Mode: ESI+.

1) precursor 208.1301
(208.1331,100)(precursor)  (152.0702,52)(C8H10NO2+)  (124.0760,13)(C7H10NO+)  (180.1383,13)(C11H18NO+)  (124.0931,5)  (180.1481,4)  (179.0891,4)  (123.1114,3)  (162.9878,3)  (57.0742,3)  (185.0868,2)  (167.0424,2)  (149.9543,2)  (144.0869,2)
ID: Ion formula C12H18NO2+; adduct and structure open. This scan alone may not settle the call. Eluted at 19.8 min.

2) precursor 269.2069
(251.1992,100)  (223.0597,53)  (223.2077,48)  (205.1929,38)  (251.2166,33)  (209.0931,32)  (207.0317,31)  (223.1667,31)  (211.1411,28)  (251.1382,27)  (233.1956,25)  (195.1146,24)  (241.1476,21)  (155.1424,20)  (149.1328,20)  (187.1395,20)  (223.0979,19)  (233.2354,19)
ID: Losses from the precursor: H2O to 251.1992, C2H6O to 223.1667, CH2O2 + H2O to 205.1929. Eluted at 19.9 min.

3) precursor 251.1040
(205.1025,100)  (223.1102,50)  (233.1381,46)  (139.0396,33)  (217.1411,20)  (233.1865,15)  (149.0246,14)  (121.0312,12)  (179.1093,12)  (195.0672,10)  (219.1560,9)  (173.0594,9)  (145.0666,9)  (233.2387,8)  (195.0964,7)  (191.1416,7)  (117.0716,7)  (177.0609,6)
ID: Ion formula probably C17H15O2+. Eluted at 19.9 min.

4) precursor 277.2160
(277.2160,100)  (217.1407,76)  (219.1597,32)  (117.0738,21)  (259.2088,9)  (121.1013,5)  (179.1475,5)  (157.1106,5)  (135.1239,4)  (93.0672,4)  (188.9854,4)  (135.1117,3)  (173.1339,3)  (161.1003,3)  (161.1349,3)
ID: Ion formula probably C18H29O2+. This scan alone may not settle the call. Much of the strong signal is not assigned to this ion. Eluted at 20.1 min.

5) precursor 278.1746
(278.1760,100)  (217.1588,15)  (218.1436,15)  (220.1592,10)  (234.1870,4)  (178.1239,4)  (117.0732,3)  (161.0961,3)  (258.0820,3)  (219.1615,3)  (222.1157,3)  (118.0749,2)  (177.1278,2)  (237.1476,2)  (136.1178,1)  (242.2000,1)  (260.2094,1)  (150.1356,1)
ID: Ion formula probably C16H24NO3+. Eluted at 20.1 min.

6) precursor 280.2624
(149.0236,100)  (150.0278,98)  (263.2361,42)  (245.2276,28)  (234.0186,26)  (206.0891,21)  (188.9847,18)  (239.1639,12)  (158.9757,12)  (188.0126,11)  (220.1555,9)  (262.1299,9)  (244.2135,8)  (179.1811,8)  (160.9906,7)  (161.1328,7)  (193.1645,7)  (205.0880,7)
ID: Ion formula probably C18H34NO+. Eluted at 20.1 min.

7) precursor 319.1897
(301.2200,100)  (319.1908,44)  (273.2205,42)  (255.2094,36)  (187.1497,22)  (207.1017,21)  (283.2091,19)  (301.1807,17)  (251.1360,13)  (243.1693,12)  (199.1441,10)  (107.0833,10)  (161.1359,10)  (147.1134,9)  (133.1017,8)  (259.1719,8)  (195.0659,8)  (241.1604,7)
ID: Losses from the precursor: H2O to 301.1807, C5H8O4 to 187.1497. Eluted at 20.2 min.

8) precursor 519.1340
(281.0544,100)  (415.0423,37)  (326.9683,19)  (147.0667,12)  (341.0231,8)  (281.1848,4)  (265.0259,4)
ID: Likely siloxane background ion. Eluted at 20.2 min.

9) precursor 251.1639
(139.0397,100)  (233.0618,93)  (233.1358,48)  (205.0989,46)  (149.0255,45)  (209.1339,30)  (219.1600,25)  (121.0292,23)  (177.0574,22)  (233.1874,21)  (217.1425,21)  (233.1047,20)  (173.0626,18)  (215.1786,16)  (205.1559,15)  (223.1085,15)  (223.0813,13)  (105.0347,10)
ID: Ion C15H23O3+, likely [M+H]+ of C15H22O3; structure open. Eluted at 20.2 min.

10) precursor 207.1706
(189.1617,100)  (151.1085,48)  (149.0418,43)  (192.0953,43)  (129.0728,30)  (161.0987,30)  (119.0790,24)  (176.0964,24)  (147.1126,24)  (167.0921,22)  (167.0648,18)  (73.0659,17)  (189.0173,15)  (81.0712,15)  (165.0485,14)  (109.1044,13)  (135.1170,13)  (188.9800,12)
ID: Losses from the precursor: H2O to 189.1617, C4H8 to 151.1085. Eluted at 20.3 min.

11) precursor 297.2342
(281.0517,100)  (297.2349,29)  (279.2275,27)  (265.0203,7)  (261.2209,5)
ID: Likely siloxane background ion. Eluted at 20.3 min.

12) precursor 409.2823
(392.2549,100)(C21H34N3O4+)  (308.1979,32)(C16H26N3O3+)  (374.2475,31)(C21H32N3O3+)  (351.1873,15)  (363.1604,5)
ID: Ion formula probably C21H37N4O4+. Eluted at 20.3 min.
Chance of each structure for C21H33N3O4 [M+NH4]+: CC(C)(C)C(=O)Nc1cc(NC(=O)C(C)(C)C)c(O)c(NC(=O)C(C)(C)C)c1 (in silico) (0.17) | none of these (0.83)

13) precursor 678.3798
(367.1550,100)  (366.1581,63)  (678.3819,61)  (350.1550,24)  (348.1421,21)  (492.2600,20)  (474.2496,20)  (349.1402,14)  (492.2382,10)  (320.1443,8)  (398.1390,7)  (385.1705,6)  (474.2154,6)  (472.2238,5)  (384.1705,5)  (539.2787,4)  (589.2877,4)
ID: Ranked ion formulas (unconfirmed): C36H56NO11+ (score 0.19, explains 96%). Eluted at 20.4 min.

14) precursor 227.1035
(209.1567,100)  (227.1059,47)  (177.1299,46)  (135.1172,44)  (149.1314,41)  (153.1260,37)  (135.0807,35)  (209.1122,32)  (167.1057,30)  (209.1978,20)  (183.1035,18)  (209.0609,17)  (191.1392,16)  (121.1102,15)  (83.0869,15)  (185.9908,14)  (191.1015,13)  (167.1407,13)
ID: By mass alone: 83.0869 C6H11+. Eluted at 20.4 min.

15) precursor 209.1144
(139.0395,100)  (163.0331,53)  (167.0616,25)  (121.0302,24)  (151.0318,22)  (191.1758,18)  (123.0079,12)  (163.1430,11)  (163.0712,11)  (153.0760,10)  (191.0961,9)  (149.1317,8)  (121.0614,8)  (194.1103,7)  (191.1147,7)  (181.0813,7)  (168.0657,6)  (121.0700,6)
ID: Ion formula probably C12H17O3+. The call may need more than this one scan. Eluted at 20.4 min.

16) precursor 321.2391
(303.2329,100)(C20H31O2+)  (275.2396,24)(C19H31O+)  (285.2270,17)  (187.1415,14)  (303.2582,13)  (275.1103,13)  (303.2037,9)  (293.2498,9)(C19H33O2+)  (123.0791,8)  (259.2160,8)  (149.1306,8)  (215.1226,7)  (267.2291,6)  (267.1760,6)  (219.1715,6)  (215.1810,6)(C16H23+)  (257.2222,5)  (123.1166,4)(C9H15+)
ID: Ion C20H33O3+, likely [M+H]+ of C20H32O3; structure open. Eluted at 20.5 min.

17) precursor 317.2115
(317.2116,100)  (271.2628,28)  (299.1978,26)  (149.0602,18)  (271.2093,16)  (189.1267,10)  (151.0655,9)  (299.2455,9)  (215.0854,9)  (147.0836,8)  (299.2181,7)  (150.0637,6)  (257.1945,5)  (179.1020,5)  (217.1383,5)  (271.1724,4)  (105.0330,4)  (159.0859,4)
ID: Ion formula probably C20H29O3+. This scan alone may not settle the call. Eluted at 20.5 min.

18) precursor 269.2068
(251.1996,100)(C16H27O2+)  (141.0901,31)(C8H13O2+)  (223.0598,11)  (85.0652,10)(C5H9O+)  (233.2032,10)  (195.1381,9)(C12H19O2+)  (209.1467,9)  (215.1824,7)(C16H23+)  (163.1497,6)(C12H19+)  (233.1866,6)  (123.1232,6)  (95.0912,6)  (211.1690,5)(C13H23O2+)  (205.1954,5)(C15H25+)  (83.0840,5)  (223.0728,4)
ID: Ion formula probably C16H29O3+. This scan alone may not settle the call. Eluted at 20.5 min.

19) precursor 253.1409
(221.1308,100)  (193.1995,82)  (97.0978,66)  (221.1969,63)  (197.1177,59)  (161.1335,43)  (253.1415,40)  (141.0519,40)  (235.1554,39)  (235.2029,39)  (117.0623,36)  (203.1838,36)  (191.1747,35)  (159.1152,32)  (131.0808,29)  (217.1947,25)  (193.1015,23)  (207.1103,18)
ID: By mass alone: 131.0808 C5H11N2O2+. Eluted at 20.6 min.

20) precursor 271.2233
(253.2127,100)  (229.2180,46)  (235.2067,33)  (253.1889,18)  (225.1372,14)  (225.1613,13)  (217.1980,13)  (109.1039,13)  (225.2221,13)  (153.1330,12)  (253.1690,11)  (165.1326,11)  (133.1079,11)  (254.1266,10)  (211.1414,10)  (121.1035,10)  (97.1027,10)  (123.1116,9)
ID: Ion formula probably C16H31O3+. This scan alone may not settle the call. Eluted at 20.7 min.

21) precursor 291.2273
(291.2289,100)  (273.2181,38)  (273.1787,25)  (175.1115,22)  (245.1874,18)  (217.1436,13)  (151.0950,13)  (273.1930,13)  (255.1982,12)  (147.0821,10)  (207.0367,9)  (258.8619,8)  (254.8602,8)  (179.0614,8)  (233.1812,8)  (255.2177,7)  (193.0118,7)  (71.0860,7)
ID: Losses from the precursor: H2O to 273.2181, C2H6O to 245.1874. By mass alone: 71.0860 C5H11+. Eluted at 20.7 min.

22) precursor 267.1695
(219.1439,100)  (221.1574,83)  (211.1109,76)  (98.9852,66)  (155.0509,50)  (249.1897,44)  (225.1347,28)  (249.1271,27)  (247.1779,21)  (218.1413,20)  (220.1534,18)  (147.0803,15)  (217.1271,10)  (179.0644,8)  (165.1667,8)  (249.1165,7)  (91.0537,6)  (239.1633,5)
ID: Ion formula C12H28O4P+; adduct and structure open. This scan alone may not settle the call. Much of the strong signal is not assigned to this ion. Eluted at 20.7 min.

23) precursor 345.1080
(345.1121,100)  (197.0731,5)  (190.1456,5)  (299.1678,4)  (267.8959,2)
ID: Ion formula probably C20H18NaO4+. Another ion of the same compound would help confirm this. Eluted at 20.8 min.

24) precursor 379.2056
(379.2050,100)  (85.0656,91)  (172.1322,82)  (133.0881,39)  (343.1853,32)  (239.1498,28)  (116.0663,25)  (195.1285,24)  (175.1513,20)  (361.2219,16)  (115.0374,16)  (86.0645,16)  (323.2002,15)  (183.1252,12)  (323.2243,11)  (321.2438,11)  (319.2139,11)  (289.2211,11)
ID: Losses from the precursor: 2 H2O to 343.1853. Eluted at 20.8 min.

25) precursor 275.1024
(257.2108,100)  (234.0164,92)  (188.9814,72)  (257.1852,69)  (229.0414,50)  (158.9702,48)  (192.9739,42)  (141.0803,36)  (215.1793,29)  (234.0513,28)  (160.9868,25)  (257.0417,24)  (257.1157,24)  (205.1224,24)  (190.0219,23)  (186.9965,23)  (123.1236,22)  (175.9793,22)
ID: Ion formula C17H16NaO2+; adduct and structure open. Another ion of the same compound would help confirm this. Eluted at 20.8 min.

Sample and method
Acquired on: TripleTOF 5600
Study design: Aspergillus sydowii was grown at optimal (1 M) and saturated (5.13 M) NaCl to study the metabolome under hypersaline stress. Culture supernatants were compared with their matching salt media controls without the fungus.
Treatment: 1 M NaCl (optimal)
Method: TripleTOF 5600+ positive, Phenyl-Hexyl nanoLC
Run type: medium control
Material: culture medium
Study: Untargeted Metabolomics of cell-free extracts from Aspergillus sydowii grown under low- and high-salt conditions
